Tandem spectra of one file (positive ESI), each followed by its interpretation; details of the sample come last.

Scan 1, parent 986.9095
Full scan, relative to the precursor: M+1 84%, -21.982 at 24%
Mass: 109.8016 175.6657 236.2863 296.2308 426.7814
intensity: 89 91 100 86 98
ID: Tentative composition C63H120NO6+. Some main peaks are unassigned, so the spectrum may be mixed. tR 14.5 min. CE 23.

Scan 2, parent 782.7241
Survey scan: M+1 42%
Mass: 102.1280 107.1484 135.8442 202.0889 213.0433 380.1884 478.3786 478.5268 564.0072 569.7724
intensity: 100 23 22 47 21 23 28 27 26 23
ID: The ion is C48H96NO6+. A better scan would help confirm this. Some main peaks are unassigned, so the spectrum may be mixed. tR 14.6 min. CE 23.

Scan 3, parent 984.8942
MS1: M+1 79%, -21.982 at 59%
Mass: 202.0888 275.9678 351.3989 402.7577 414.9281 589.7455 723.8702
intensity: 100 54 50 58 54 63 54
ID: Tentative composition C63H118NO6+. Some main peaks are unassigned, so the spectrum may be mixed. tR 14.6 min. CE 23.

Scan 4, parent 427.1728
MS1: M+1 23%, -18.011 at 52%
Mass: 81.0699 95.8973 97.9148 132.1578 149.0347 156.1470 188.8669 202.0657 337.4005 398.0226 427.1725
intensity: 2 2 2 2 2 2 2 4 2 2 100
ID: Tentative composition C22H28NaO7+. Another ion of the same compound would help confirm this. tR 14.6 min. CE 23.

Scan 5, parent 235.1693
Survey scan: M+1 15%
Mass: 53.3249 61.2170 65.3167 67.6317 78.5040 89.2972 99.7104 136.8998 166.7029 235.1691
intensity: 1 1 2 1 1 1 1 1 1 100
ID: The ion is C15H23O2+. A better scan would help confirm this. tR 14.6 min. CE 23.

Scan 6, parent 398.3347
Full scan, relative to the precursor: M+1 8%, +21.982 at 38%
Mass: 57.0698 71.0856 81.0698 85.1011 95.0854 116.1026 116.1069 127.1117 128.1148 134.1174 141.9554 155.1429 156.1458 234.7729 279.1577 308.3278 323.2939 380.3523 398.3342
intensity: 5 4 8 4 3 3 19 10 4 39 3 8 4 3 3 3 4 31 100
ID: The ion is C24H45O4+. The selected precursor is its M+1 isotope peak. tR 14.6 min. CE 23.

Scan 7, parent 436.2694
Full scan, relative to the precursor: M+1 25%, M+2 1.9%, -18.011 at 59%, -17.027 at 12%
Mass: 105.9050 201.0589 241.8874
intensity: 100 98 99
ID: Tentative composition C24H38NO6+. tR 14.6 min. CE 23.

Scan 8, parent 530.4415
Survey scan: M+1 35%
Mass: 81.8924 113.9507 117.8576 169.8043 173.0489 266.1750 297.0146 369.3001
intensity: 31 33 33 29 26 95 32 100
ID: Tentative composition C30H60NO6+. tR 14.6 min. CE 23.
Fragment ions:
  369.3001 C22H41O4+
  266.1750 C15H24NO3+

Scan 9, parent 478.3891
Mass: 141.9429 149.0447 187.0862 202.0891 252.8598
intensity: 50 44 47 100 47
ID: Tentative composition C29H52NO4+. Some main peaks are unassigned, so the spectrum may be mixed. The spectrum may be mixed. tR 14.6 min. CE 23.

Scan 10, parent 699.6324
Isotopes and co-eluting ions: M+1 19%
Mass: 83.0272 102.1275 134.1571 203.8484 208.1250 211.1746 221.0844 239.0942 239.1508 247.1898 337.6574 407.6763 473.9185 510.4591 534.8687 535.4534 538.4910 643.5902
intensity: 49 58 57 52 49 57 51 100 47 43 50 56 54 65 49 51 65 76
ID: The ion is C42H84NO6+. The selected precursor is its M+1 isotope peak. tR 14.6 min. CE 23.

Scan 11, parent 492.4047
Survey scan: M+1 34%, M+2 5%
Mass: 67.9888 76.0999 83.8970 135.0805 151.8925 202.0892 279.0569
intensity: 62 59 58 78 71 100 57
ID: Tentative composition C30H54NO4+. A better scan would help confirm this. Some main peaks are unassigned, so the spectrum may be mixed. tR 14.7 min. CE 23.

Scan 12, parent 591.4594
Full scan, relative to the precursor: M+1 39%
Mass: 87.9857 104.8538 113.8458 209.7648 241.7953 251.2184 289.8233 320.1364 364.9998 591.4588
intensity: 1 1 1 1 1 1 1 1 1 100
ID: Tentative composition C34H64NaO6+. A better scan would help confirm this. tR 14.7 min. CE 23.

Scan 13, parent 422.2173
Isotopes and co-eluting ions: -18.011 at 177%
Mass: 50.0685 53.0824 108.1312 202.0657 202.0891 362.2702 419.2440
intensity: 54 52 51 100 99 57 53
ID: Tentative composition C22H32NO7+. Another ion of the same compound would help confirm this. Some main peaks are unassigned, so the spectrum may be mixed. tR 14.7 min. CE 23.

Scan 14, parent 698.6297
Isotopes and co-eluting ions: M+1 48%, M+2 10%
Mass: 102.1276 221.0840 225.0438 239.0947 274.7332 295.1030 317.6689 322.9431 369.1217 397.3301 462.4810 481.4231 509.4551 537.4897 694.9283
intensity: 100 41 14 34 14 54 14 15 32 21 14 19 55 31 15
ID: The ion is C42H84NO6+. tR 14.7 min. CE 23.

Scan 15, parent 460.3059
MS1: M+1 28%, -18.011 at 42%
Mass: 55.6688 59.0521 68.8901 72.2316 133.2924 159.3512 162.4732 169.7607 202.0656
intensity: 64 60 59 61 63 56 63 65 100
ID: Tentative composition C27H42NO5+. Some main peaks are unassigned, so the spectrum may be mixed. tR 14.7 min. CE 23.

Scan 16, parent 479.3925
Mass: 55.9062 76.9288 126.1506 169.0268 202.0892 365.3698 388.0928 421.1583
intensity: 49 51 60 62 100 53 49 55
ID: Tentative composition C29H52NO4+. The selected precursor is its M+1 isotope peak. The spectrum may be mixed. tR 14.7 min. CE 23.

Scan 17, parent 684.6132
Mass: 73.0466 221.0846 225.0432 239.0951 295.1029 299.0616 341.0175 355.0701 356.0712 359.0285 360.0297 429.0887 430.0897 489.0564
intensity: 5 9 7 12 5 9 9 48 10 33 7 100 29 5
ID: Reads as siloxane background ion. The spectrum may be mixed. tR 14.7 min. CE 23.

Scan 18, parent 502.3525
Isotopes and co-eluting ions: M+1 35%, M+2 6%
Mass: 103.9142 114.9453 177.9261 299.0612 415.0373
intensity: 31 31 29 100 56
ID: Reads as siloxane background ion. A better scan would help confirm this. tR 14.7 min. CE 23.

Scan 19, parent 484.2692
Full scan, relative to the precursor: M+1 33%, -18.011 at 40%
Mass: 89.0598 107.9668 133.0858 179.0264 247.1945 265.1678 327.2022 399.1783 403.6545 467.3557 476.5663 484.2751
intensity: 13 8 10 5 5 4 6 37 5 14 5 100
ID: Formula: undetermined. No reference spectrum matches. tR 14.7 min. CE 23.

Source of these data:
Sample origin: Homo sapiens
Mass spectrometer: Thermo Orbitrap Exploris 240
Strain: HFF-hTERT fibroblasts
Time: 48 hours post infection
Material: cultured fibroblast cells
Treatment: mock infection
Run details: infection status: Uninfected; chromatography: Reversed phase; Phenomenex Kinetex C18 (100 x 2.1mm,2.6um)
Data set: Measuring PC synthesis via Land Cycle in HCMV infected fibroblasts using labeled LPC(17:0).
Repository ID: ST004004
